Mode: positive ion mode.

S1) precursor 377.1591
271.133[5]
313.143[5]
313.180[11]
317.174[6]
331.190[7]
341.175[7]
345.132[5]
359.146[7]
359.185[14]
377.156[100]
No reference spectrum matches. Formula: undetermined. Mass differences fit CH4O to 345.132, CH2O2 + H2O to 313.143. RT = 457 s

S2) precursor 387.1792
107.086[4] C8H11+
123.042[4] C5H8NaO2+
123.080[5]
281.153[4] C19H21O2+
295.169[4] C20H23O2+ (loss of H5NaO4)
323.165[6]
341.175[7]
343.151[4] C18H24NaO5+ (loss of C2H4O)
369.170[11]
387.179[100] C20H28NaO6+ precursor
Tentative composition C20H28NaO6+. A better scan would help confirm this. RT = 458 s

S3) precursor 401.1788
121.063[27] C6H10NaO+
123.042[100] C5H8NaO2+
137.057[69] C6H10NaO2+
179.069[21] C8H12NaO3+
197.079[36] C8H14NaO4+
211.094[53] C9H16NaO4+
271.116[26] C11H20NaO6+
357.167[15]
383.142[26]
383.189[24]
Ion C17H30NaO9+, likely [M+Na]+ of C17H30O9; structure open. A better scan would help confirm this. RT = 459 s

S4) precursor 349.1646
229.124[21]
243.138[27] C16H19O2+
257.154[28] C17H21O2+ (loss of C2H4O4)
271.133[28] C17H19O3+ (loss of C2H6O3)
285.149[35] C18H21O3+ (loss of CH2O2 + H2O)
285.185[22]
303.159[32] C18H23O4+ (loss of CH2O2)
331.154[40] C19H23O5+ (loss of H2O)
331.191[35]
349.163[100] C19H25O6+ precursor
Ion C19H25O6+, likely [M+H]+ of C19H24O6; structure open. RT = 462 s

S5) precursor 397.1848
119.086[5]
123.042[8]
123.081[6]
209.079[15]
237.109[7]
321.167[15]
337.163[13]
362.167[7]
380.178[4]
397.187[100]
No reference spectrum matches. Formula: undetermined. Mass differences fit C2H4O2 to 337.163. Low-mass fragments fit 119.086 C9H11+. RT = 463 s

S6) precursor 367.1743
123.042[100]
123.081[52]
137.058[49]
179.068[55]
237.110[89]
243.139[54]
303.159[45] C18H23O4+ (loss of CH2O2 + H2O)
349.165[53] C19H25O6+ (loss of H2O)
349.203[59]
350.168[71]
Ion C19H27O7+, likely [M+H]+ of C19H26O7; structure open. A better scan would help confirm this. RT = 465 s

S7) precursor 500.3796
97.065[3]
99.080[6] C6H11O+
101.096[4]
115.075[12] C6H11O2+
117.091[100] C6H13O2+
175.133[41] C9H19O3+
233.175[14] C12H25O4+
251.186[3]
309.226[3]
483.353[7] C24H51O9+ (loss of NH3)
[M+NH4]+ of C24H50O9, probably PPG (8), CC(O)COC(C)COC(C)COC(C)COC(C)COC(C)COC(C)COC(C)CO. RT = 465 s.
Candidates for C24H50O9 [M+NH4]+, with the chance of each: PPG (8), CC(O)COC(C)COC(C)COC(C)COC(C)COC(C)COC(C)COC(C)CO: 75%; OCCCOCCCOCCCOCCCOCCCOCCCOCCCOCCCO: 5%; CC(O)COC(C)COC(C)COC(C)COCC(C)OCC(C)OCC(C)OCC(C)O: 4%; not listed: 16%

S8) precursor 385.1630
123.042[17] C5H8NaO2+
123.080[6]
137.058[8] C6H10NaO2+
165.052[5] C7H10NaO3+
177.089[5] C9H14NaO2+
197.079[7] C8H14NaO4+
237.110[8] C11H18NaO4+
311.146[6]
367.149[7]
385.160[100] C20H26NaO6+ precursor
Tentative composition C20H26NaO6+. RT = 467 s

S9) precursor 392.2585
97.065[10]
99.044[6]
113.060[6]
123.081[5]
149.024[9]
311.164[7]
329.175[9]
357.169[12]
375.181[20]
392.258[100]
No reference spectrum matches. Formula: undetermined. Low-mass fragments fit 113.060 C6H9O2+, 99.044 C5H7O2+, 97.065 C6H9O+. RT = 468 s

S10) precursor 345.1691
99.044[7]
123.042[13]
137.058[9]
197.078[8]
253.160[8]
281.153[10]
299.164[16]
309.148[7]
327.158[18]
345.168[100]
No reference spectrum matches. Formula: undetermined. Mass differences fit H2O to 327.158, 2 H2O to 309.148, CH2O2 to 299.164, CH2O2 + H2O to 281.153. Low-mass fragments fit 99.044 C5H7O2+. RT = 471 s

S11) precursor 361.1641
255.139[9] C17H19O2+
269.154[9] C18H21O2+ (loss of C2H4O4)
283.133[8] C18H19O3+ (loss of C2H6O3)
297.149[9] C19H21O3+ (loss of CH2O2 + H2O)
297.184[8]
315.159[14] C19H23O4+ (loss of CH2O2)
329.139[8] C19H21O5+ (loss of CH4O)
343.154[15] C20H23O5+ (loss of H2O)
343.191[14]
361.163[100] C20H25O6+ precursor
Ion C20H25O6+, likely [M+H]+ of C20H24O6; structure open. RT = 471 s

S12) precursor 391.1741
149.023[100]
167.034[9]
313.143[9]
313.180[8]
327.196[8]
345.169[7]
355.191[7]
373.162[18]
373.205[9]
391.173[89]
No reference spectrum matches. Ranked ion formulas (unconfirmed): C21H27O7+, score 0.72. Top candidate: [M+H]+ of C21H26O7. Under C21H27O7+: fragments: 345.169 C20H25O5+, 313.180 C20H25O3+, 313.143 C19H21O4+, 167.034 C8H7O4+, 149.023 C8H5O3+. RT = 472 s

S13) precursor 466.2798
95.086[14] C7H11+
97.065[22] C6H9O+
99.044[13] C5H7O2+
109.065[14] C7H9O+
123.080[14]
413.193[17]
431.210[31]
448.271[100] C25H38NO6+ (loss of H2O)
449.227[20]
466.282[76] C25H40NO7+ precursor
Ion C25H40NO7+, likely [M+H]+ of C25H39NO7; structure open. RT = 473 s

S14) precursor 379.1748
301.144[24] C18H21O4+ (loss of C2H6O3)
315.159[21] C19H23O4+ (loss of CH2O2 + H2O)
319.154[23] C18H23O5+ (loss of C2H4O2)
333.170[21] C19H25O5+ (loss of CH2O2)
343.153[22] C20H23O5+ (loss of 2 H2O)
347.146[21]
361.163[31]
361.205[25]
362.167[22]
379.175[100] C20H27O7+ precursor
Ion C20H27O7+, likely [M+H]+ of C20H26O7; structure open. RT = 474 s

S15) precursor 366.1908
271.133[18] C17H19O3+ (loss of C2H9NO3)
285.149[24] C18H21O3+ (loss of CH7NO3)
303.159[34] C18H23O4+ (loss of CH5NO2)
313.143[24] C19H21O4+ (loss of 2 H2O + NH3)
317.139[17] C18H21O5+ (loss of CH7NO)
325.141[100]
331.154[76] C19H23O5+ (loss of H2O + NH3)
331.191[38]
349.165[63] C19H25O6+ (loss of NH3)
349.202[34]
Ion C19H28NO6+, likely [M+NH4]+ of C19H24O6; structure open. RT = 474 s

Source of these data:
Source given for the study: environmental samples
Instrument: Q Exactive
Preparation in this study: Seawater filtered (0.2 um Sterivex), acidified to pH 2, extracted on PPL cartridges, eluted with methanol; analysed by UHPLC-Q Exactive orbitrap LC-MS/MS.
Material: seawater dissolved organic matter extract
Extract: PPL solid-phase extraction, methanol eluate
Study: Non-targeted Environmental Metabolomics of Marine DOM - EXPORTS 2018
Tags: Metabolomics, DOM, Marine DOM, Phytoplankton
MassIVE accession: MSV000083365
